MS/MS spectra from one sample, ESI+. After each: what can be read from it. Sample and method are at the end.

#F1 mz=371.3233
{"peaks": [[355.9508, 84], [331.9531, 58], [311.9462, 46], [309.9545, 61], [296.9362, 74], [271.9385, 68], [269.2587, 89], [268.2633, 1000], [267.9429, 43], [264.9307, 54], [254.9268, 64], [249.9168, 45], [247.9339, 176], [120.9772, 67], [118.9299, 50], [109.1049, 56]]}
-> Best ion formula, uncertain: C21H43N2O3+. This scan alone may not settle the call. (p = 0.84). Eluted at 265 s.
Fragment ions: 268.2633: C17H34NO+ loss of C4H9NO2; 269.2587: C16H33N2O+ loss of C5H10O2

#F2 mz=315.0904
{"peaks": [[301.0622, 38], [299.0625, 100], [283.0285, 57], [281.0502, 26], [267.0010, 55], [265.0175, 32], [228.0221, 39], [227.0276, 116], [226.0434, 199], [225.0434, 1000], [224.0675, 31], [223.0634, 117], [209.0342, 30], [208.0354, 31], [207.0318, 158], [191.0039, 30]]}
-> Reads as siloxane background ion. (p = 0.95). Eluted at 299 s.

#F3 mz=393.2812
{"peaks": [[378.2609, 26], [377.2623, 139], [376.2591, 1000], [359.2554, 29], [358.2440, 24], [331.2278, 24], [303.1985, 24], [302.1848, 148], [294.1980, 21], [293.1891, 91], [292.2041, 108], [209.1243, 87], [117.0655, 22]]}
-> Tentatively CC(C)(C)C(=O)Nc1cc(NC(=O)C(C)(C)C)cc(NC(=O)C(C)(C)C)c1 or a related isomer (C21H33N3O3, [M+NH4]+). Class: Benzene and substituted derivatives. (p = 0.52). Eluted at 251 s.
Candidates for C21H33N3O3 [M+NH4]+, with the chance of each: CC(C)(C)C(=O)Nc1cc(NC(=O)C(C)(C)C)cc(NC(=O)C(C)(C)C)c1: 0.39; N-[3,5-bis(2-methylbutanoylamino)phenyl]-2-methylbutanamide, CCC(C)C(=O)Nc1cc(NC(=O)C(C)CC)cc(NC(=O)C(C)CC)c1: 0.05; not listed: 0.56
Fragment ions: 292.2041: C16H26N3O2+ loss of C5H11NO; 376.2591: C21H34N3O3+ loss of NH3

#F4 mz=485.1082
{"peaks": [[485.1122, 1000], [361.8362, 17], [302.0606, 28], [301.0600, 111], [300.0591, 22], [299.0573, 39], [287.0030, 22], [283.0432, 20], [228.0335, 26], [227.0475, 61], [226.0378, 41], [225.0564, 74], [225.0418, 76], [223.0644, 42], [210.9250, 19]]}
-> Best ion formula, uncertain: C23H21F3N2NaO3S+. Another ion of the same compound would help confirm this. (p = 0.87). Eluted at 504 s.

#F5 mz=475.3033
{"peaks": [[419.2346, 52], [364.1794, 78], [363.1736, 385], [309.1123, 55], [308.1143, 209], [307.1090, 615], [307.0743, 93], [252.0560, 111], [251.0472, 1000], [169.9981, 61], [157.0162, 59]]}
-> Ion C28H44O4P+, likely [M+H]+ of C28H43O4P; structure open. (p = 0.89). Eluted at 493 s.
Candidates for C28H43O4P [M+H]+, with the chance of each: bis(2,4-ditert-butylphenyl) hydrogen phosphate, CC(C)(C)c1ccc(OP(=O)(O)Oc2ccc(C(C)(C)C)cc2C(C)(C)C)c(C(C)(C)C)c1: 0.30; bis(2,6-ditert-butylphenyl) hydrogen phosphate, CC(C)(C)c1cccc(C(C)(C)C)c1OP(=O)(O)Oc1c(C(C)(C)C)cccc1C(C)(C)C: 0.07; CC(C)(C)CC(C)(C)c1ccc(OP(=O)(O)Oc2ccc(C(C)(C)CC(C)(C)C)cc2)cc1: 0.04; bis(3,5-ditert-butylphenyl) hydrogen phosphate, CC(C)(C)c1cc(OP(=O)(O)Oc2cc(C(C)(C)C)cc(C(C)(C)C)c2)cc(C(C)(C)C)c1: 0.03; not listed: 0.56
Fragment ions: 307.1090: C16H20O4P+ loss of C12H24; 363.1736: C20H28O4P+ loss of C8H16; 419.2346: C24H36O4P+ loss of C4H8

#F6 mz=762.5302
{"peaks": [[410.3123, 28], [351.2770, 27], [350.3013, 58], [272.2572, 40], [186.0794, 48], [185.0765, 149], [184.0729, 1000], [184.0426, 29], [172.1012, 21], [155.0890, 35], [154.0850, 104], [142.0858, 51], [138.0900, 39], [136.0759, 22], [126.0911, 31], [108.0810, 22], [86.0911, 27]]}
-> Ion C40H77NO10P+, likely [M+H]+ of C40H76NO10P; structure open. (p = 0.93). Eluted at 682 s.
Fragment ions: 142.0858: C7H12NO2+; 154.0850: C8H12NO2+; 184.0729: C5H15NO4P+; 272.2572: C16H34NO2+; 350.3013: C22H40NO2+

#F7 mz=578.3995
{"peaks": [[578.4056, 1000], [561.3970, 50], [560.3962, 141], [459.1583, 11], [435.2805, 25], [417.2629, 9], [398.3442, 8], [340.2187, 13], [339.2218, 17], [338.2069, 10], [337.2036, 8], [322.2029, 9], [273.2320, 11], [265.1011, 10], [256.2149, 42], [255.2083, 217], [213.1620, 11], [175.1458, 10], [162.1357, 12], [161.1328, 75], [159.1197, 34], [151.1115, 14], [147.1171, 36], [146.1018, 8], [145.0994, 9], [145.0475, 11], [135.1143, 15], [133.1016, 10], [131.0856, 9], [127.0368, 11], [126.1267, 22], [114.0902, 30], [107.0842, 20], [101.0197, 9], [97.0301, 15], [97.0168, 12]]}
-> Tentatively CC1CCC2(NC1)OC1CC3C4CCC5CC(OC6OC(CO)C(O)C(O)C6O)CCC5(C)C4CCC3(C)C1C2C or a related isomer (C33H55NO7, [M+H]+). Class: Steroids and steroid derivatives. (p = 0.68). Eluted at 142 s.
Candidates for C33H55NO7 [M+H]+, with the chance of each: CC1CCC2(NC1)OC1CC3C4CCC5CC(OC6OC(CO)C(O)C(O)C6O)CCC5(C)C4CCC3(C)C1C2C: 0.68; not listed: 0.32
Fragment ions: 97.0301: C5H5O2+; 107.0842: C8H11+; 114.0902: C6H12NO+; 126.1267: C8H16N+; 131.0856: C10H11+; 133.1016: C10H13+; 145.0994: C11H13+; 147.1171: C11H15+; 151.1115: C10H15O+; 161.1328: C12H17+; 213.1620: C16H21+; 255.2083: C19H27+; 265.1011: C21H13+; 322.2029: C18H28NO4+; 560.3962: C33H54NO6+ loss of H2O; 578.4056: precursor

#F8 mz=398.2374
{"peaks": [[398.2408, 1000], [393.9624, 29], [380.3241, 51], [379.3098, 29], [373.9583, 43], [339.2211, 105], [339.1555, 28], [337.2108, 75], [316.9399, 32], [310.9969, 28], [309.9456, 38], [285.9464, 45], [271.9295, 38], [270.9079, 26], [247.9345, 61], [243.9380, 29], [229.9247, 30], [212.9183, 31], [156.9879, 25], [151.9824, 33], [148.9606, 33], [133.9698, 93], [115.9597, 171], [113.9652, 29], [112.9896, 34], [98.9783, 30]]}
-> The ion is C21H33N3NaO3+. Another ion of the same compound would help confirm this. Eluted at 250 s.

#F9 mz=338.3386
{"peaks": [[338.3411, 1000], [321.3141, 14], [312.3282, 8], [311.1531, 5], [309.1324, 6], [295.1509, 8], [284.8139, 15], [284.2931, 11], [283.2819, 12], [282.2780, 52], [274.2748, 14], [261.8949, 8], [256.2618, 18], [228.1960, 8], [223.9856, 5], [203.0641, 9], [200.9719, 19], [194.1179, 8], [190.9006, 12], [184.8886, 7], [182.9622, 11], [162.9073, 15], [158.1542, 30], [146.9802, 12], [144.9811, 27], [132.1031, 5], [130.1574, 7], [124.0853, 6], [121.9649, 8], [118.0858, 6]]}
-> Best ion formula, uncertain: C22H44NO+. This scan alone may not settle the call. Eluted at 720 s.

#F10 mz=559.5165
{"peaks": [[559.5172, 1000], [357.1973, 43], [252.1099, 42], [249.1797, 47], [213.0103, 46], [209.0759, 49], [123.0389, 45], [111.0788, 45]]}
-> Best ion formula, uncertain: C34H68N2NaO2+. Another ion of the same compound would help confirm this. Eluted at 982 s.

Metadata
Instrument: maXis
This injection: run type: blank
Study: Gradient benchmark dataset for ordination methods (q-TOF data only)
Tags: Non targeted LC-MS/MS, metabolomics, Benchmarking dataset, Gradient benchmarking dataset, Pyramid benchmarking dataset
